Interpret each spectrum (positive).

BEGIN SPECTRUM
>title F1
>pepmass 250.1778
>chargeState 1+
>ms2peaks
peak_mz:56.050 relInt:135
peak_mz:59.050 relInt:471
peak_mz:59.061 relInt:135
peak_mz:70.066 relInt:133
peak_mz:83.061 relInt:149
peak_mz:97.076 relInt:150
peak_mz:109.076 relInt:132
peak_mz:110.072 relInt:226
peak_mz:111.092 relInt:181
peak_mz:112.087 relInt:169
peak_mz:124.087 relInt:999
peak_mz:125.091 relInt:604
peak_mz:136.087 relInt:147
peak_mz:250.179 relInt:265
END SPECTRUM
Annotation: No confident formula. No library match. tR 4.6 min.

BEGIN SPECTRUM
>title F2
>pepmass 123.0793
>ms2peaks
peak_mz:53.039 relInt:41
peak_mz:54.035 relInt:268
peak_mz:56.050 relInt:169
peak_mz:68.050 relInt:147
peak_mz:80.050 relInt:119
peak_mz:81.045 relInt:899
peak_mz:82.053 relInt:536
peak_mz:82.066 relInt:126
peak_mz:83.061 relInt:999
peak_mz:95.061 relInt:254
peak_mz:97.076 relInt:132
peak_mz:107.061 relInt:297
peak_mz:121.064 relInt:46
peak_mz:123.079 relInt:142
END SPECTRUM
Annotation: By mass alone: 107.061 C6H7N2+, 95.061 C5H7N2+, 83.061 C4H7N2+, 82.066 C5H8N+, 81.045 C4H5N2+. No confident formula. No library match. tR 4.6 min.

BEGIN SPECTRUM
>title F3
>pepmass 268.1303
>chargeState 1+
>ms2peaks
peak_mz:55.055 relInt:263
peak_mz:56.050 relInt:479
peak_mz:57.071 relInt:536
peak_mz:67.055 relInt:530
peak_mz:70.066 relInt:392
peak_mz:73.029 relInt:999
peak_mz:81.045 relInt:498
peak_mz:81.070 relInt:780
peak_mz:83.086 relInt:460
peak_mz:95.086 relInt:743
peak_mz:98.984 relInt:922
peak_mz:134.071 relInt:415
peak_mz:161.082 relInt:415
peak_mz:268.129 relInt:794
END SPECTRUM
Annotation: By mass alone: 161.082 C8H9N4+, 134.071 C7H8N3+, 95.086 C7H11+, 83.086 C6H11+, 81.045 C4H5N2+, 73.029 C3H5O2+. No confident formula. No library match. tR 4.7 min.

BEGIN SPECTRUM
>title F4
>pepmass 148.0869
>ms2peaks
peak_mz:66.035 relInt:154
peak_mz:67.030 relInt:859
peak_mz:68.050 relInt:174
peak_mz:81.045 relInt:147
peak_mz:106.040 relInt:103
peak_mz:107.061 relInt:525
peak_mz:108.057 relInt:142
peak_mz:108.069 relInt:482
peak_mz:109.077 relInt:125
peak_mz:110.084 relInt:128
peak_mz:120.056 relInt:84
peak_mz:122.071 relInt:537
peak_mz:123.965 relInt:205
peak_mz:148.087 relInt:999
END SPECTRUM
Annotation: Ion formula probably C8H10N3+. Estimated probability 0.61. tR 4.8 min.
Peaks:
148.087: C8H10N3+ (precursor)
122.071: C6H8N3+ (C2H2 lost)
120.056: C6H6N3+ (C2H4 lost)
109.077: C6H9N2+ (C2HN lost)
108.069: C6H8N2+•
108.057: C5H6N3+ (C3H4 lost)
107.061: C6H7N2+ (C2H3N lost)
106.040: C5H4N3+ (C3H6 lost)
81.045: C4H5N2+ (C4H5N lost)
68.050: C4H6N+ (C4H4N2 lost)
67.030: C3H3N2+ (C5H7N lost)
66.035: C4H4N+ (C4H6N2 lost)

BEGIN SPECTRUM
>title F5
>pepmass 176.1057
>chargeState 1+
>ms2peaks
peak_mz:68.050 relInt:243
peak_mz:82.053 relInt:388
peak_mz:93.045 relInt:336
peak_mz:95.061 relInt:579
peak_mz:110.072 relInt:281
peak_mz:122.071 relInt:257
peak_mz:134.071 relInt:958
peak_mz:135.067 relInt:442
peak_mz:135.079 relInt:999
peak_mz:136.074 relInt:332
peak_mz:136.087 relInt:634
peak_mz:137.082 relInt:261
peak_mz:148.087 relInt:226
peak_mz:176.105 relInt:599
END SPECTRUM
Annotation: By mass alone: 148.087 C8H10N3+, 137.082 C6H9N4+, 136.087 C7H10N3+, 135.067 C6H7N4+, 134.071 C7H8N3+, 122.071 C6H8N3+, 110.072 C5H8N3+. Often a marker: 110.072 (histidine immonium); isomers are possible. No confident formula. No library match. tR 4.8 min.

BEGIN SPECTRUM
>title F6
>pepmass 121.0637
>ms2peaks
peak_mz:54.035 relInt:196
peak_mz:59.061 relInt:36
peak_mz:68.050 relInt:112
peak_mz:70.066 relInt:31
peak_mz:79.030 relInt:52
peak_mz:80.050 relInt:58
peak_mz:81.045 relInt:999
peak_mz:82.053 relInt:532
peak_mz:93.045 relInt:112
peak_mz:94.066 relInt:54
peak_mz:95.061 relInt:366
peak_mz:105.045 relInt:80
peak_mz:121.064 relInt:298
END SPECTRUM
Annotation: By mass alone: 105.045 C6H5N2+, 93.045 C5H5N2+, 81.045 C4H5N2+, 80.050 C5H6N+. No confident formula. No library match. tR 4.8 min.

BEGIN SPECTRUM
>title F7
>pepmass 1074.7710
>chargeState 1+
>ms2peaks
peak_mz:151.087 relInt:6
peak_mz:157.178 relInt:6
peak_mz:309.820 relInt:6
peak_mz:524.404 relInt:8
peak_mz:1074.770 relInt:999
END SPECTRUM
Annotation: Reads as siloxane background ion. This scan alone may not settle the call. Estimated probability 0.93. tR 4.8 min.

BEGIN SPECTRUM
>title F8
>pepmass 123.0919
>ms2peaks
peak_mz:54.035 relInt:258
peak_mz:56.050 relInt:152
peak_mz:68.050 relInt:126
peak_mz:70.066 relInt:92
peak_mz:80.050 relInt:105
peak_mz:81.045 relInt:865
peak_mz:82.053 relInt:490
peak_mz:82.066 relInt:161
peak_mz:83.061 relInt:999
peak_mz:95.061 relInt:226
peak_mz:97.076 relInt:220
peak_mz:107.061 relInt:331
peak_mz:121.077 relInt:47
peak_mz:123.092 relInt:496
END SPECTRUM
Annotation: C7H11N2+; most likely C7H10N2 as [M+H]+. No structure assigned. Estimated probability 0.75. tR 4.9 min.
Peaks:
123.092: C7H11N2+ (precursor)
107.061: C6H7N2+ (CH4 lost)
97.076: C5H9N2+ (C2H2 lost)
95.061: C5H7N2+ (C2H4 lost)
83.061: C4H7N2+ (C3H4 lost)
82.066: C5H8N+ (C2H3N lost)
81.045: C4H5N2+ (C3H6 lost)
80.050: C5H6N+ (C2H5N lost)
70.066: C4H8N+ (C3H3N lost)
68.050: C4H6N+ (C3H5N lost)
56.050: C3H6N+ (C4H5N lost)
54.035: C3H4N+ (C4H7N lost)

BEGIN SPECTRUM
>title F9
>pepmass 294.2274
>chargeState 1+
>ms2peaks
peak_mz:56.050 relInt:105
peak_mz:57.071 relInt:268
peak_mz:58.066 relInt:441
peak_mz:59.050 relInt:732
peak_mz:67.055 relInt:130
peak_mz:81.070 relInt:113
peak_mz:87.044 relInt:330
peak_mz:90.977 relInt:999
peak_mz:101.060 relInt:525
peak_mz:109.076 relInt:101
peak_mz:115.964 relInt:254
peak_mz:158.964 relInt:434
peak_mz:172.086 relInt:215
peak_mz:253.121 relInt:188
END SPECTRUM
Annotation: Ion formula probably C14H32NO5+. This scan alone may not settle the call. Estimated probability 0.81. tR 4.9 min.
Peaks:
101.060: C5H9O2+ (C9H23NO3 lost)
87.044: C4H7O2+
81.070: C6H9+
67.055: C5H7+
59.050: C3H7O+
57.071: C4H9+

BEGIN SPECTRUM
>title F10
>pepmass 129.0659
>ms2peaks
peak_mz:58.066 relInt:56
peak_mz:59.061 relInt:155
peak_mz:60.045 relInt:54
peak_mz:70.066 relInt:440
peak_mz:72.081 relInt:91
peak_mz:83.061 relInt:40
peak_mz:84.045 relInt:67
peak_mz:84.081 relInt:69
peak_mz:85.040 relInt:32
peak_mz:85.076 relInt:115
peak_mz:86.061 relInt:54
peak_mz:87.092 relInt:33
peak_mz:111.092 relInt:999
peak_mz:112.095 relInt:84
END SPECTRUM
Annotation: Ion formula probably C5H9N2O2+. Some main peaks are unassigned, so the spectrum may be mixed. tR 4.9 min.

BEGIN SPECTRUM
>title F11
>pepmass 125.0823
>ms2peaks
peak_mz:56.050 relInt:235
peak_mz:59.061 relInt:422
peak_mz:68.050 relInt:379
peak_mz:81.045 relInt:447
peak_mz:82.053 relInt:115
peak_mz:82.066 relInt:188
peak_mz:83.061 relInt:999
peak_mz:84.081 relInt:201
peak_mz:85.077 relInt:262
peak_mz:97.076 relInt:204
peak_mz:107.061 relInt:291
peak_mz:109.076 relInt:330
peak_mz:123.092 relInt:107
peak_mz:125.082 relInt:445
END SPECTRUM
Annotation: Ion formula probably C5H9N4+. Estimated probability 0.67. tR 4.9 min.
Peaks:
125.082: C5H9N4+ (precursor)
85.077: C4H9N2+ (CN2 lost)
83.061: C4H7N2+ (CH2N2 lost)
81.045: C4H5N2+ (CH4N2 lost)
68.050: C4H6N+ (CH3N3 lost)
59.061: C2H7N2+ (C3H2N2 lost)
56.050: C3H6N+ (C2H3N3 lost)

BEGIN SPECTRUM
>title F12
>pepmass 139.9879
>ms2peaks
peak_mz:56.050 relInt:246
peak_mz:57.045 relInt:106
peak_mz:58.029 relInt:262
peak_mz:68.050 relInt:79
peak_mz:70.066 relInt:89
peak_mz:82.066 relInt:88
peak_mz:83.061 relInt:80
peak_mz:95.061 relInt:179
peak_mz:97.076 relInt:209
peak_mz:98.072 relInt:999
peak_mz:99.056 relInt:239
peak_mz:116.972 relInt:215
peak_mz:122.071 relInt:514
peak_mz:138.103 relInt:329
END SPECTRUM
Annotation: No confident formula. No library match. tR 4.9 min.

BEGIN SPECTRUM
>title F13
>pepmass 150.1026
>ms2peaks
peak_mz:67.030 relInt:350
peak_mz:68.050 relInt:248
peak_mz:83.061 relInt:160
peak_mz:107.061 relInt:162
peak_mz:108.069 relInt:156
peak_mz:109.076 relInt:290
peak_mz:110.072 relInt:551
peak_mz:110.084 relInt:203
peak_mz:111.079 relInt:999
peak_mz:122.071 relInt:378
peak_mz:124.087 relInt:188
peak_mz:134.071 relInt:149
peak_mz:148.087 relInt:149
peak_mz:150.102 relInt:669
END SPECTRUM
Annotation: C8H12N3+; most likely C8H11N3 as [M+H]+. No structure assigned. Estimated probability 0.88. tR 5.0 min.
Peaks:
150.102: C8H12N3+ (precursor)
134.071: C7H8N3+ (CH4 lost)
124.087: C6H10N3+ (C2H2 lost)
122.071: C6H8N3+ (C2H4 lost)
110.072: C5H8N3+ (C3H4 lost)
109.076: C6H9N2+ (C2H3N lost)
108.069: C6H8N2+•
107.061: C6H7N2+ (C2H5N lost)
83.061: C4H7N2+ (C4H5N lost)
68.050: C4H6N+ (C4H6N2 lost)
67.030: C3H3N2+ (C5H9N lost)

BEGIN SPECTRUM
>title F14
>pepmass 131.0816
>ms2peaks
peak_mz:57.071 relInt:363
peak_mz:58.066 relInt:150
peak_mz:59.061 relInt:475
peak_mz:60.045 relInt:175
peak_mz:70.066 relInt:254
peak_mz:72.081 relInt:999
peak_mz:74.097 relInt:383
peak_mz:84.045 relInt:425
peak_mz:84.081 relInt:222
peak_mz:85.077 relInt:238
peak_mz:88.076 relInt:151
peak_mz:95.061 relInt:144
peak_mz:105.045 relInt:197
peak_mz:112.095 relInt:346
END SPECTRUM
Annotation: C5H11N2O2+; most likely C5H10N2O2 as [M+H]+. No structure assigned. Estimated probability 0.81. tR 5.0 min.
Peaks:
95.061: C5H7N2+ (2 H2O lost)
88.076: C4H10NO+ (HNCO lost)
85.077: C4H9N2+ (CH2O2 lost)
84.045: C4H6NO+ (CH5NO lost)
72.081: C4H10N+ (CHNO2 lost)
70.066: C4H8N+ (CH3NO2 lost)
60.045: C2H6NO+ (C3H5NO lost)
59.061: C2H7N2+ (C3H4O2 lost)
58.066: C3H8N+ (C2H3NO2 lost)
57.071: C4H9+ (CH2N2O2 lost)

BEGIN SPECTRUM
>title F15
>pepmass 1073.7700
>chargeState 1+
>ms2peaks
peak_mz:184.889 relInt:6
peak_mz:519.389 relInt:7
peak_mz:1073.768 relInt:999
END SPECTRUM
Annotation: Reads as siloxane background ion. This scan alone may not settle the call. Estimated probability 0.93. tR 5.0 min.

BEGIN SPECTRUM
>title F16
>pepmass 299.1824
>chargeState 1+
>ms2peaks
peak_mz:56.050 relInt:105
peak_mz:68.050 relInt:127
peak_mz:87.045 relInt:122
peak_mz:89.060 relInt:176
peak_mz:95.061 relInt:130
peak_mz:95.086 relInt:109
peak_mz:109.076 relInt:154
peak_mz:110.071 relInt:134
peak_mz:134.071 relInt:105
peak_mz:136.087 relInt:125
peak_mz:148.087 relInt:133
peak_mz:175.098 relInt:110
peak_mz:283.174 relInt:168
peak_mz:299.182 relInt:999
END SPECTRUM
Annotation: Ion formula probably C14H28NaO5+. This scan alone may not settle the call. tR 5.1 min.

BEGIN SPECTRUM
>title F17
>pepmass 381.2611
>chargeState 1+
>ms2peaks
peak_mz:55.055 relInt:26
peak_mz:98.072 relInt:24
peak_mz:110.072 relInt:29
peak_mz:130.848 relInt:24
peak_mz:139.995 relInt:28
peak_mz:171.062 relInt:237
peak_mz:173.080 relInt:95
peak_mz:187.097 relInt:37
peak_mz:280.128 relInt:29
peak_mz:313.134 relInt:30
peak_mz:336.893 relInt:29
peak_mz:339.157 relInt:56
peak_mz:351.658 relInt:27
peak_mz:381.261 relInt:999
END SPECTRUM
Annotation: Composition C20H38NaO5+; not identified further. Another ion of the same compound would help confirm this. tR 5.2 min.

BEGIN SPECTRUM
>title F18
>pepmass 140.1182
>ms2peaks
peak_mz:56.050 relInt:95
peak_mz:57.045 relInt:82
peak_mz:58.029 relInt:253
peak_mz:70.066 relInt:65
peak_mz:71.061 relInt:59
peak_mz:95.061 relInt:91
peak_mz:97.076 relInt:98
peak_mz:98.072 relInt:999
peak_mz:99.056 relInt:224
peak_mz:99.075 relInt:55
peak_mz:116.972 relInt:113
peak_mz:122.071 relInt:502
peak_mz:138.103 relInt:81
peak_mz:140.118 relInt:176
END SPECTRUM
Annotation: C7H14N3+; most likely C7H13N3 as [M+H]+. No structure assigned. tR 5.2 min.

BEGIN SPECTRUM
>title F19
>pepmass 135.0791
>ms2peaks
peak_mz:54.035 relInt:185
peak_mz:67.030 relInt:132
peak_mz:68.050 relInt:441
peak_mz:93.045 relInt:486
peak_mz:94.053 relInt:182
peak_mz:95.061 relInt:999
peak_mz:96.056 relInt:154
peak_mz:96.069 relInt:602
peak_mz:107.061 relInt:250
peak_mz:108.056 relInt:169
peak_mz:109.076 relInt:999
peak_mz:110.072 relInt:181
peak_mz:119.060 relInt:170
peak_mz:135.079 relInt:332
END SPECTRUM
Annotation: By mass alone: 119.060 C7H7N2+, 108.056 C5H6N3+, 107.061 C6H7N2+, 96.056 C4H6N3+, 95.061 C5H7N2+, 93.045 C5H5N2+. No confident formula. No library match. tR 5.2 min.

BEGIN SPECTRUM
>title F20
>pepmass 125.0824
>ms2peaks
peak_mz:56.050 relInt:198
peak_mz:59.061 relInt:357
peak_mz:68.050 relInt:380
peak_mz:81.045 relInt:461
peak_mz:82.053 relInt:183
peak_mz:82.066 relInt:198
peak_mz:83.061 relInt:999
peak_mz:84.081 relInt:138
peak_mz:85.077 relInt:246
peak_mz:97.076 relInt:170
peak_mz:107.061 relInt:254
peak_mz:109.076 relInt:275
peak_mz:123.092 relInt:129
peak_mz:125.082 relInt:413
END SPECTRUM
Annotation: Ion formula probably C5H9N4+. Estimated probability 0.67. tR 5.3 min.
Peaks:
125.082: C5H9N4+ (precursor)
85.077: C4H9N2+ (CN2 lost)
83.061: C4H7N2+ (CH2N2 lost)
81.045: C4H5N2+ (CH4N2 lost)
68.050: C4H6N+ (CH3N3 lost)
59.061: C2H7N2+ (C3H2N2 lost)
56.050: C3H6N+ (C2H3N3 lost)

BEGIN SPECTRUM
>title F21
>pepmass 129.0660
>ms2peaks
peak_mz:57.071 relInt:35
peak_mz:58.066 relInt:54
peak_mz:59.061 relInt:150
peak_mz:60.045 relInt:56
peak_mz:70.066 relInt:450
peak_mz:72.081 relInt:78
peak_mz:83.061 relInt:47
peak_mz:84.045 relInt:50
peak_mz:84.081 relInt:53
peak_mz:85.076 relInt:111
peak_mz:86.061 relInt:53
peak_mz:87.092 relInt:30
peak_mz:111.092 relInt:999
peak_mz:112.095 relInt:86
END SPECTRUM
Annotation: Ion formula probably C5H9N2O2+. Some main peaks are unassigned, so the spectrum may be mixed. tR 5.4 min.

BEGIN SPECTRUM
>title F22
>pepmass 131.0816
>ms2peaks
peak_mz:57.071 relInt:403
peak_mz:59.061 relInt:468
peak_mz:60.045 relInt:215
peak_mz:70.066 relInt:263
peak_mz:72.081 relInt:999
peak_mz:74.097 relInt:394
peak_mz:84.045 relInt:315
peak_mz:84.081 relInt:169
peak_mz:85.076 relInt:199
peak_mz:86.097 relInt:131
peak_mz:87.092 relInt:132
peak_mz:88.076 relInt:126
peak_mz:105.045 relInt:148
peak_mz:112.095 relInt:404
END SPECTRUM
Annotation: C5H11N2O2+; most likely C5H10N2O2 as [M+H]+. No structure assigned. Estimated probability 0.81. tR 5.4 min.
Peaks:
88.076: C4H10NO+ (HNCO lost)
87.092: C4H11N2+ (CO2 lost)
85.076: C4H9N2+ (CH2O2 lost)
84.045: C4H6NO+ (CH5NO lost)
72.081: C4H10N+ (CHNO2 lost)
70.066: C4H8N+ (CH3NO2 lost)
60.045: C2H6NO+ (C3H5NO lost)
59.061: C2H7N2+ (C3H4O2 lost)
57.071: C4H9+ (CH2N2O2 lost)

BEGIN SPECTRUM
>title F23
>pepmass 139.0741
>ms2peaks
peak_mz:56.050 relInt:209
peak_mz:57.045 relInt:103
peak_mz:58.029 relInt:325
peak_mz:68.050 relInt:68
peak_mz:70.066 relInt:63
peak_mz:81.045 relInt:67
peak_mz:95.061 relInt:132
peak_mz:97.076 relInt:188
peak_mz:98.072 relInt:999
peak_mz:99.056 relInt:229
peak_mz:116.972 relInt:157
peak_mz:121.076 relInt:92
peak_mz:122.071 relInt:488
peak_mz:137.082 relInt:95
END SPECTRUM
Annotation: By mass alone: 122.071 C6H8N3+, 99.056 C4H7N2O+, 98.072 C4H8N3+, 97.076 C5H9N2+, 95.061 C5H7N2+, 81.045 C4H5N2+. No confident formula. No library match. tR 5.4 min.

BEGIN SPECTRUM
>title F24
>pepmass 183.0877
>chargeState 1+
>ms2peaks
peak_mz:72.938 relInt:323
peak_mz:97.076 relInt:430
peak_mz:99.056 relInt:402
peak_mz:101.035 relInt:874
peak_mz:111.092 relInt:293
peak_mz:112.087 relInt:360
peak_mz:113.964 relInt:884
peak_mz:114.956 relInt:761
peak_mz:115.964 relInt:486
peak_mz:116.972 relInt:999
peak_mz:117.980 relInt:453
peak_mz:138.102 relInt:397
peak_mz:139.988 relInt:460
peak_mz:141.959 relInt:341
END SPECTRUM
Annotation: Ion formula probably C7H11N4O2+. This spectrum alone may not be enough to confirm it. Some main peaks are unassigned, so the spectrum may be mixed. tR 5.4 min.

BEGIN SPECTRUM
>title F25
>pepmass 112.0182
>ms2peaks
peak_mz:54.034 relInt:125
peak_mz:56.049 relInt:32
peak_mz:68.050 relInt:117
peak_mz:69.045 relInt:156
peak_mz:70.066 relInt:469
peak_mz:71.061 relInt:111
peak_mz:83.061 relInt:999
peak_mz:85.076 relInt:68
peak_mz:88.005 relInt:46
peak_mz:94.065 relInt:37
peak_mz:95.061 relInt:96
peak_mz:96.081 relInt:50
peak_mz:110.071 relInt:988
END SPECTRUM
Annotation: No confident formula. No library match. tR 5.4 min.

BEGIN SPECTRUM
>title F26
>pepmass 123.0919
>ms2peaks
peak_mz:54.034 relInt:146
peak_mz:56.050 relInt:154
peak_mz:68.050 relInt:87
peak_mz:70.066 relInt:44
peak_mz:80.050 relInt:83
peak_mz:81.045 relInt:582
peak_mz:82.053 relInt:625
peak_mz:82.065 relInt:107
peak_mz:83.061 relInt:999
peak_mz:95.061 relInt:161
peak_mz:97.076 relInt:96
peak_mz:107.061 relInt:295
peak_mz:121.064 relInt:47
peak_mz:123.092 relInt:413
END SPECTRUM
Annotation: C7H11N2+; most likely C7H10N2 as [M+H]+. No structure assigned. Estimated probability 0.75. tR 5.4 min.
Peaks:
123.092: C7H11N2+ (precursor)
107.061: C6H7N2+ (CH4 lost)
97.076: C5H9N2+ (C2H2 lost)
95.061: C5H7N2+ (C2H4 lost)
83.061: C4H7N2+ (C3H4 lost)
82.065: C5H8N+ (C2H3N lost)
81.045: C4H5N2+ (C3H6 lost)
80.050: C5H6N+ (C2H5N lost)
70.066: C4H8N+ (C3H3N lost)
68.050: C4H6N+ (C3H5N lost)
56.050: C3H6N+ (C4H5N lost)
54.034: C3H4N+ (C4H7N lost)

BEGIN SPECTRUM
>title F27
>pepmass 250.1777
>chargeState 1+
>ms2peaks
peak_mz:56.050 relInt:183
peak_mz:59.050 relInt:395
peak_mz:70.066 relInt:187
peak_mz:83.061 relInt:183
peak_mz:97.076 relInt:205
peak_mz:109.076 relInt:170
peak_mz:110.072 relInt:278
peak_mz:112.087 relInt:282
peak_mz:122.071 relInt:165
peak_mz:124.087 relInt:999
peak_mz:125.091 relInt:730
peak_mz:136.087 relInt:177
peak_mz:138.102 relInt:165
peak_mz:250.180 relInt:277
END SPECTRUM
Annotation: No confident formula. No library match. tR 5.5 min.

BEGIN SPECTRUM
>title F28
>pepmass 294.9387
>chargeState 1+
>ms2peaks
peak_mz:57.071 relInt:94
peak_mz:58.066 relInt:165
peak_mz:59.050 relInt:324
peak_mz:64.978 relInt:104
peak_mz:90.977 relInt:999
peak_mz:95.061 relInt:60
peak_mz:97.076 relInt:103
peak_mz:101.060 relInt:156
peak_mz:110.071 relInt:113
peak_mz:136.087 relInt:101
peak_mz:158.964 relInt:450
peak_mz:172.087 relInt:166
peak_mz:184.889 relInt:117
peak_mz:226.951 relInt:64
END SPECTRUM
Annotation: Likely salt cluster ion: C4H4O8Na5+. Estimated probability 0.91. tR 5.5 min.

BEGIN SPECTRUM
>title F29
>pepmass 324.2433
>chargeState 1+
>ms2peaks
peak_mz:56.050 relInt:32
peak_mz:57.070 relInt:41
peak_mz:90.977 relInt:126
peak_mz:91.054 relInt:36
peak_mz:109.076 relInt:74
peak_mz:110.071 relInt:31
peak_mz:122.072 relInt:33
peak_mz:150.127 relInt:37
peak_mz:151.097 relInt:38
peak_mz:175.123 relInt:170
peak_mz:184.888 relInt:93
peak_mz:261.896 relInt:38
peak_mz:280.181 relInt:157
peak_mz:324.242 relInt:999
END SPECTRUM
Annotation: Tentatively 4-[4-(diethylamino)benzenecarboximidoyl]-N,N-diethylaniline, CCN(CC)c1ccc(C(=N)c2ccc(N(CC)CC)cc2)cc1 (C21H29N3, [M+H]+). Estimated probability 0.70. tR 5.5 min.
Candidates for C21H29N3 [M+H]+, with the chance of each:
4-[4-(diethylamino)benzenecarboximidoyl]-N,N-diethylaniline, CCN(CC)c1ccc(C(=N)c2ccc(N(CC)CC)cc2)cc1 0.70
other 0.30
Peaks:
324.242: C21H30N3+ (precursor)
280.181: C18H22N3+ (C3H8 lost)
175.123: C11H15N2+ (C10H15N lost)
150.127: C10H16N+ (C11H14N2 lost)
122.072: C6H8N3+
110.071: C5H8N3+
109.076: C6H9N2+
91.054: C7H7+
57.070: C4H9+
56.050: C3H6N+

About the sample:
Species: Mus musculus
Instrument: Q Exactive
Run details: method: C8 column, positive mode, Q Exactive; run type: standard
Study: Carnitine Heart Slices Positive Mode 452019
